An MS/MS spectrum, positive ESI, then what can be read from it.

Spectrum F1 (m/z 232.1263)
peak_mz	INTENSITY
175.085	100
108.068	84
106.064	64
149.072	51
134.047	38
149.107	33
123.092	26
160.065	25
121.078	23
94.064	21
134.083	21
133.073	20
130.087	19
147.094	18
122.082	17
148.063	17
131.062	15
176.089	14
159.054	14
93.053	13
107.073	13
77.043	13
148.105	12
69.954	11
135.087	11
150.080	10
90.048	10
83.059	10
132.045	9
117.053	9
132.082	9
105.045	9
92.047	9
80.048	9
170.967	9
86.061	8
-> Low-mass fragments fit 117.053 C5H9O3+, 93.053 C3H9O3+. Retention time: 3.7 min.

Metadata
Instrument: maXis
Method: C18 reversed phase, positive mode, LC-MS/MS, maXis Impact
Run type: blank
Project: Swab background analysis of catchall buccal swabs
MassIVE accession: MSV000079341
